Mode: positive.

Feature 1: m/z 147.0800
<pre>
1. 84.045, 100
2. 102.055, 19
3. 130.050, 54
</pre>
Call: No annotation. It comes off at 105 s.

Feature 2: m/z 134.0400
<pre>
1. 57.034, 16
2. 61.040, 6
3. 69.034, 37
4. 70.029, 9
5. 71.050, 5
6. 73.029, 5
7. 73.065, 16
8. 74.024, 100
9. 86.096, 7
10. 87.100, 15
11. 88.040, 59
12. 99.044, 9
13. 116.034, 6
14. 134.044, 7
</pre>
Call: By mass alone: 73.065 C4H9O+, 70.029 C3H4NO+, 57.034 C3H5O+. It comes off at 105 s.

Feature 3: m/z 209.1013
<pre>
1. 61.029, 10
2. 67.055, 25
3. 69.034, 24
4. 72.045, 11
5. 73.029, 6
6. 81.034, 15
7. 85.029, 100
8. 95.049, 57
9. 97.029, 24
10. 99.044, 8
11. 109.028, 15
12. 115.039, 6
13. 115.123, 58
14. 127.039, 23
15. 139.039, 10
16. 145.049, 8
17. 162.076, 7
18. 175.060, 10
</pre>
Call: C8H17O6+; most likely C8H16O6 as [M+H]+. No structure assigned. Likely class: Organooxygen compounds. It comes off at 105 s.
Peak assignments: 175.060 = C7H11O5+ (CH6O lost); 145.049 = C6H9O4+ (C2H8O2 lost); 139.039 = C7H7O3+ (CH10O3 lost); 127.039 = C6H7O3+ (C2H10O3 lost); 115.039 = C5H7O3+ (C3H10O3 lost); 109.028 = C6H5O2+; 99.044 = C5H7O2+; 97.029 = C5H5O2+; 95.049 = C6H7O+; 85.029 = C4H5O2+; 81.034 = C5H5O+; 73.029 = C3H5O2+; 69.034 = C4H5O+; 67.055 = C5H7+; 61.029 = C2H5O2+

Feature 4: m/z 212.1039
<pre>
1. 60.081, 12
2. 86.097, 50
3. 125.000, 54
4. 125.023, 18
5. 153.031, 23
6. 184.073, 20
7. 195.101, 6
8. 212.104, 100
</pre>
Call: [M]+ of C7H19NO4P, probably 2-[ethoxy(hydroxy)phosphoryl]oxyethyl-trimethylazanium, CCOP(=O)(O)OCC[N+](C)(C)C. It comes off at 108 s.
Ranked candidates for C7H19NO4P [M]+: 2-[ethoxy(hydroxy)phosphoryl]oxyethyl-trimethylazanium, CCOP(=O)(O)OCC[N+](C)(C)C, p=0.78; something else, p=0.22
Peak assignments: 212.104 = C7H19NO4P+ precursor; 184.073 = C5H15NO4P+ phosphocholine head group; 153.031 = C4H10O4P+ (C3H9N lost); 125.000 = C2H6O4P+ (C5H13N lost); 86.097 = C5H12N+; 60.081 = C3H10N+ protonated trimethylamine

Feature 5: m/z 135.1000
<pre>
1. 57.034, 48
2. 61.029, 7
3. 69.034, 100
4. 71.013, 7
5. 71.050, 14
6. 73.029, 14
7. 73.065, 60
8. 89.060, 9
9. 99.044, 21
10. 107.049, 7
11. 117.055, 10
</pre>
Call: By mass alone: 89.060 C4H9O2+, 61.029 C2H5O2+. It comes off at 110 s.

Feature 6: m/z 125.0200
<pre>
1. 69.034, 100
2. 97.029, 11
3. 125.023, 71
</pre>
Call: By mass alone: 69.034 C4H5O+. It comes off at 111 s.

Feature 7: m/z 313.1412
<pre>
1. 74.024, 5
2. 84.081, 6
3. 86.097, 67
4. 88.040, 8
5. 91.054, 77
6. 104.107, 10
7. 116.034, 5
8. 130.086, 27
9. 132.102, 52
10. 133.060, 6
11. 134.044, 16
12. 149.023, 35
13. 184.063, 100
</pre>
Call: By mass alone: 130.086 C6H12NO2+, 116.034 C4H6NO3+, 104.107 C5H14NO+, 91.054 C7H7+, 88.040 C3H6NO2+, 86.097 C5H12N+, 84.081 C5H10N+, 74.024 C2H4NO2+. It comes off at 111 s.

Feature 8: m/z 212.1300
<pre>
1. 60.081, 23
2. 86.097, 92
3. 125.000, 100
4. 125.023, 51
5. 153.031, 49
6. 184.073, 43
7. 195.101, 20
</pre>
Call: By mass alone: 86.097 C5H12N+, 60.081 C3H10N+. It comes off at 112 s.

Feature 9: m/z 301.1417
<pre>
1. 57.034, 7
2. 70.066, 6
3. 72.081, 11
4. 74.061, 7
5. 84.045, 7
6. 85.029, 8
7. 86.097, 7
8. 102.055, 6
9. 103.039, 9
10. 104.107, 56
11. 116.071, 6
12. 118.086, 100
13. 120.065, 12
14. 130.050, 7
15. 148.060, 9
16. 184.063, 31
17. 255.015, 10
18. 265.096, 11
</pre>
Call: Tentative composition C16H22NaO4+. Another ion of the same compound would help confirm this. Much of the strong signal is not assigned to this ion. It comes off at 112 s.

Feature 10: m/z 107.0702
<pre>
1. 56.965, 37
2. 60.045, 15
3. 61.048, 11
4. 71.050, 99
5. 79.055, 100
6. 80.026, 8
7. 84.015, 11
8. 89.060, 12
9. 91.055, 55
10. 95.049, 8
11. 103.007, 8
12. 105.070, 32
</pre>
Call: Ion formula C4H11O3+; adduct and structure open. Much of the strong signal is not assigned to this ion. It comes off at 113 s.

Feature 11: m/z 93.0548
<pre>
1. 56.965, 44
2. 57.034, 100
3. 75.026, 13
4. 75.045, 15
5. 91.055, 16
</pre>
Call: Tentatively Glycerol, OCC(O)CO (C3H8O3, [M+H]+). This scan alone may not settle the call. It comes off at 113 s.
Ranked candidates for C3H8O3 [M+H]+: Glycerol, OCC(O)CO, p=0.60; propane-1,1,2-triol, CC(O)C(O)O, p=0.07; propane-1,2,2-triol, CC(O)(O)CO, p=0.03; something else, p=0.30
Peak assignments: 75.045 = C3H7O2+ (H2O lost); 57.034 = C3H5O+ (2 H2O lost)

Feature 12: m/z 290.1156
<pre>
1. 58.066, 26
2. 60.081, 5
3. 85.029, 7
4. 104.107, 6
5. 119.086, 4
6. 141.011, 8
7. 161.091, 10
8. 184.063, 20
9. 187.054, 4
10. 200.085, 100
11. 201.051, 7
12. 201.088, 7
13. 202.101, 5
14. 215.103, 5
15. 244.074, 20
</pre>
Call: Precursor loses C2H6O to 244.074. Formula candidates: C11H20N3O4S+ (81% of fragment height). Top candidate: [M+H]+ of C11H19N3O4S. Assuming C11H20N3O4S+: peaks explained: 244.074 C9H14N3O3S+, 215.103 C9H15N2O4+, 202.101 C8H16N3OS+, 200.085 C8H14N3OS+, 187.054 C7H11N2O2S+, 184.063 C5H14NO4S+, 161.091 C6H13N2O3+, 141.011 C5H5N2OS+, 119.086 C9H11+, 104.107 C5H14NO+, 85.029 C4H5O2+, 60.081 C3H10N+, 58.066 C3H8N+. It comes off at 115 s.

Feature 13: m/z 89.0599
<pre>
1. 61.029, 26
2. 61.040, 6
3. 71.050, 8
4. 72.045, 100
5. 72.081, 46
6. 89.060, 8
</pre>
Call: Ion formula C4H9O2+; adduct and structure open. This scan alone may not settle the call. Much of the strong signal is not assigned to this ion. It comes off at 115 s.

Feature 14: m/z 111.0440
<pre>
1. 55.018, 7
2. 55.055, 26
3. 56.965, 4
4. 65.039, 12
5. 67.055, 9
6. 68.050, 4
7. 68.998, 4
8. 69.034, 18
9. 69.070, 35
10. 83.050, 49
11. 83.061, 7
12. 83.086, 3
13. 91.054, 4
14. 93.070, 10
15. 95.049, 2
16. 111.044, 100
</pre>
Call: C6H7O2+; most likely C6H6O2 as [M+H]+. No structure assigned. It comes off at 115 s.
Peak assignments: 111.044 = C6H7O2+ precursor; 83.050 = C5H7O+ (CO lost); 69.034 = C4H5O+ (C2H2O lost); 68.998 = C3HO2+ (C3H6 lost); 67.055 = C5H7+ (CO2 lost); 65.039 = C5H5+ (CH2O2 lost); 55.055 = C4H7+ (C2O2 lost); 55.018 = C3H3O+ (C3H4O lost)

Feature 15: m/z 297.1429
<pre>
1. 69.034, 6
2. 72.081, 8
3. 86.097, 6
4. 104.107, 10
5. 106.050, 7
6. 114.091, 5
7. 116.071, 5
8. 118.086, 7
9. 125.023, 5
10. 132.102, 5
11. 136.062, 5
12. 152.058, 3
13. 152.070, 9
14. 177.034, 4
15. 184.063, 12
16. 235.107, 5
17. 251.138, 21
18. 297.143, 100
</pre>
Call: Tentative composition C14H21N2O5+. It comes off at 116 s.
Peak assignments: 297.143 = C14H21N2O5+ precursor; 251.138 = C13H19N2O3+ (CH2O2 lost); 235.107 = C12H15N2O3+ (C2H6O2 lost); 184.063 = C11H8N2O+•; 152.070 = C8H10NO2+; 152.058 = C7H8N2O2+•; 132.102 = C6H14NO2+; 125.023 = C6H5O3+; 118.086 = C5H12NO2+; 116.071 = C5H10NO2+; 114.091 = C6H12NO+; 106.050 = C3H8NO3+; 104.107 = C5H14NO+; 86.097 = C5H12N+; 72.081 = C4H10N+; 69.034 = C4H5O+

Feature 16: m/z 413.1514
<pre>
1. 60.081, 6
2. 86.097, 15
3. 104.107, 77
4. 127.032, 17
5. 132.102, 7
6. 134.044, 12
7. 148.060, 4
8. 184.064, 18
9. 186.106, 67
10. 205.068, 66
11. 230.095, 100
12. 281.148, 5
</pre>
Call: Tentative composition C16H26N2NaO9+. Another ion of the same compound would help confirm this. It comes off at 117 s.
Peak assignments: 281.148 = C14H21N2O4+; 205.068 = C6H14NaO6+; 184.064 = C11H8N2O+•; 148.060 = C5H10NO4+; 134.044 = C4H8NO4+; 132.102 = C6H14NO2+; 104.107 = C5H14NO+; 86.097 = C5H12N+; 60.081 = C3H10N+

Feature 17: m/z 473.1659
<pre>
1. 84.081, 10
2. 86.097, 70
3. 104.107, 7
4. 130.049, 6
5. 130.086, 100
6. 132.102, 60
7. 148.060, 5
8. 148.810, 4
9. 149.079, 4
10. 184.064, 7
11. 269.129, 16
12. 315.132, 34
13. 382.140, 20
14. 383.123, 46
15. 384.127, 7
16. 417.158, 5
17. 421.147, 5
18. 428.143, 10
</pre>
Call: By mass alone: 130.086 C6H12NO2+, 130.049 C5H8NO3+, 104.107 C5H14NO+, 86.097 C5H12N+, 84.081 C5H10N+. It comes off at 118 s.

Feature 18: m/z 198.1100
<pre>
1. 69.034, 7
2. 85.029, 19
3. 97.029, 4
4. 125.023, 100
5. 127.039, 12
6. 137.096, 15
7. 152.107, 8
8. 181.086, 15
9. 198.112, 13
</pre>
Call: Tentative composition C10H16NO3+. It comes off at 119 s.
Peak assignments: 198.112 = C10H16NO3+ precursor; 181.086 = C10H13O3+ (NH3 lost); 152.107 = C9H14NO+ (CH2O2 lost); 137.096 = C9H13O+ (CH3NO2 lost); 127.039 = C6H7O3+ (C4H9N lost); 125.023 = C6H5O3+ (C4H11N lost); 97.029 = C5H5O2+; 85.029 = C4H5O2+; 69.034 = C4H5O+

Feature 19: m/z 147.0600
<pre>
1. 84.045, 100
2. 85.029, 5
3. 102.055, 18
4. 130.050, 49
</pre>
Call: By mass alone: 84.045 C4H6NO+. It comes off at 119 s.

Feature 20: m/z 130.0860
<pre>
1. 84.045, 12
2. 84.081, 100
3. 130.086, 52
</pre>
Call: Tentatively Pipecolic acid, O=C(O)C1CCCCN1 (C6H11NO2, [M+H]+). It comes off at 120 s.
Ranked candidates for C6H11NO2 [M+H]+: Pipecolic acid, O=C(O)C1CCCCN1, p=0.69; something else, p=0.31
Peak assignments: 130.086 = C6H12NO2+ precursor; 84.081 = C5H10N+ (CH2O2 lost); 84.045 = C4H6NO+ (C2H6O lost)

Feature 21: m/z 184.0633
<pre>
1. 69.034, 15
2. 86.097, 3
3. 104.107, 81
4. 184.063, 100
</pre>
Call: Tentative composition C5H14NO4S+. It comes off at 120 s.
Peak assignments: 184.063 = C5H14NO4S+ precursor; 104.107 = C5H14NO+ (SO3 lost); 86.097 = C5H12N+ (H2O4S lost); 69.034 = C4H5O+

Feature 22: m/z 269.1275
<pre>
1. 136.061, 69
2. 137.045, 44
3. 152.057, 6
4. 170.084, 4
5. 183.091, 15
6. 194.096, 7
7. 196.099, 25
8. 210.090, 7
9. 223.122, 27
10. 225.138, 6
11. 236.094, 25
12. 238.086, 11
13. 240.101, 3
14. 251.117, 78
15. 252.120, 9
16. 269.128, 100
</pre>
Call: C16H17N2O2+; most likely C16H16N2O2 as [M+H]+. No structure assigned. It comes off at 120 s.
Ranked candidates for C16H16N2O2 [M+H]+: Rugulovasine B, CNC1Cc2c[nH]c3cccc(c23)C12C=C(C)C(=O)O2, p=0.30; CC1=CC2(O)c3cccc4[nH]cc(c34)CC2N(C)C1=O, p=0.18; CN1CC(C(=O)O)=CC2c3cccc4[nH]cc(c34)CC21, p=0.07; something else, p=0.45
Peak assignments: 269.128 = C16H17N2O2+ precursor; 251.117 = C16H15N2O+ (H2O lost); 240.101 = C15H14NO2+ (CH3N lost); 238.086 = C15H12NO2+ (CH5N lost); 236.094 = C15H12N2O+•; 225.138 = C15H17N2+ (CO2 lost); 223.122 = C15H15N2+ (CH2O2 lost); 210.090 = C14H12NO+ (C2H5NO lost); 196.099 = C13H12N2+•; 194.096 = C14H12N+ (C2H5NO2 lost); 183.091 = C12H11N2+ (C4H6O2 lost)

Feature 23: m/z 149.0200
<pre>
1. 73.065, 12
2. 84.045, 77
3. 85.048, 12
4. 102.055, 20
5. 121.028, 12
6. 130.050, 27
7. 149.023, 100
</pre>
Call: Unknown. It comes off at 121 s.

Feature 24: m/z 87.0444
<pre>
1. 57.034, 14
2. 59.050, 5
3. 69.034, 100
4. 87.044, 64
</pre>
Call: C4H7O2+; most likely C4H6O2 as [M+H]+. No structure assigned. It comes off at 122 s.
Peak assignments: 87.044 = C4H7O2+ precursor; 69.034 = C4H5O+ (H2O lost); 59.050 = C3H7O+ (CO lost); 57.034 = C3H5O+ (CH2O lost)

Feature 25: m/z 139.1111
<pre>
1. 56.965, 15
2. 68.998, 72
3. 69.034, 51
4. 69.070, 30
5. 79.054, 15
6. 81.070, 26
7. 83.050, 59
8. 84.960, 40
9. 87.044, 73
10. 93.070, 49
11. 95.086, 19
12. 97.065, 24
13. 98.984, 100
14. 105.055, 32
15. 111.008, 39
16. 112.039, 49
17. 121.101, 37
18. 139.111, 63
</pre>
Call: C9H15O+; most likely C9H14O as [M+H]+. No structure assigned. Much of the strong signal is not assigned to this ion. It comes off at 122 s.

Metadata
Listed for the study as a whole: Bacteria, Fungi
Acquired on: Q Exactive Plus
Preparation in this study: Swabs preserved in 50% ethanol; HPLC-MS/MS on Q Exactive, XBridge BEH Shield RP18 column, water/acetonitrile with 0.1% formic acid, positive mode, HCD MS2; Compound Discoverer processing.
Material: building material coupon swab
Setting: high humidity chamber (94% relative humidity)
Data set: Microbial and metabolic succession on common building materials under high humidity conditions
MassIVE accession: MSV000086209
